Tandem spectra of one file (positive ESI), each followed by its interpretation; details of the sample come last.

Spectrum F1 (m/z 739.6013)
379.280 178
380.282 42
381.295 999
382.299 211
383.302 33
Ion formula C42H84NaO8+; adduct and structure open. This scan alone may not settle the call. RT 9.0 min.

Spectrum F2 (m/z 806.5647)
92.065 31
133.088 23
146.985 138 C4H4O4P+
147.104 24
177.120 48
184.075 999 C5H15NO4P+
185.075 63
193.140 35
195.101 39
205.144 43 C10H21O4+
222.157 27
251.059 27
301.883 24
339.136 26
385.238 101 C24H33O4+
387.223 33
434.191 24
435.301 27
436.311 26
447.307 242
448.313 93
497.279 32
624.483 31
625.360 26
625.529 64
747.490 26
750.514 39
804.555 30
Likely the lipid PC 38:6 (C46H80NO8P, [M+H]+). (p = 0.81). RT 9.1 min.

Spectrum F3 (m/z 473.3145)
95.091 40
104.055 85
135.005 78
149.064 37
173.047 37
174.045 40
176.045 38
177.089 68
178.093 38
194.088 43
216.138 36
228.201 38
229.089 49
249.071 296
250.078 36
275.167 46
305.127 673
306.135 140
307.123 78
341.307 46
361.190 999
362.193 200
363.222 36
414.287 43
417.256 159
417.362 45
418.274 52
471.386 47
Best ion formula, uncertain: C29H46O3P+. Another ion of the same compound would help confirm this. RT 9.6 min.

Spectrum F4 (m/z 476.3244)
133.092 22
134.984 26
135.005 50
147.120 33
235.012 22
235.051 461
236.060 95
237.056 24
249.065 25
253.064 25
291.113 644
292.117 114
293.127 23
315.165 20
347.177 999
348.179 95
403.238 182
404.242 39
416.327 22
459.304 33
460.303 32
Best ion formula, uncertain: C28H47NO3P+. This scan alone may not settle the call. RT 9.7 min.

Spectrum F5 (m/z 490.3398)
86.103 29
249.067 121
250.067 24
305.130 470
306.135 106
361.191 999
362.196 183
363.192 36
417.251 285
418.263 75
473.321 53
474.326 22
Best ion formula, uncertain: C29H49NO3P+. This scan alone may not settle the call. RT 9.6 min.

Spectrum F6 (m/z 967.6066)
132.991 56
179.100 45
315.003 65
327.193 36
347.219 61
482.278 40
495.219 53
495.307 999 C38H39+
496.304 214
497.245 38
497.318 141
498.227 41
552.611 42
875.394 40
901.511 41
Ion C58H90NaO6P2+, likely [2M+Na]+ of C29H45O3P; structure open. Likely class: Benzene and substituted derivatives. Another ion of the same compound would help confirm this. (p = 0.79). RT 9.6 min.

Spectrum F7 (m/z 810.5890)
146.981 28
184.074 999
185.076 68
207.998 28
385.233 119
386.233 26
447.307 128
448.305 41 C24H43NNaO5+
625.520 21
627.528 25
Best ion formula, uncertain: C44H86NNaO8P+. This scan alone may not settle the call. (p = 0.69). RT 9.1 min.

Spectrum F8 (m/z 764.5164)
89.066 55
93.070 49 C7H9+
129.097 55
133.055 59
148.106 57
169.102 52 C13H13+
177.103 102
184.075 999 C5H15NO4P+
185.076 124
187.115 49
191.127 78
222.143 56
265.205 61
309.168 55
325.156 53 C17H26O4P+
339.163 58
355.253 64
367.144 59
393.298 58
395.176 48
425.237 56
461.253 80
517.367 50 C28H54O6P+
591.381 54 C34H56O6P+
623.515 200
624.519 140
760.570 67
762.597 69
Ion formula C43H75NO8P+; adduct and structure open. Likely class: Glycerophospholipids. This scan alone may not settle the call. (p = 0.93). RT 9.6 min.

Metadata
Sample origin: Mus musculus
Mass spectrometer: maXis 4G
Preparation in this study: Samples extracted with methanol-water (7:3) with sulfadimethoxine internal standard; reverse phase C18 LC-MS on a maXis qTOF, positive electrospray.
Extract: methanol-water (7:3)
Treatment: PLT bile acid gavage
Material: ileum
Dataset: Bile acids gavage experiment
MassIVE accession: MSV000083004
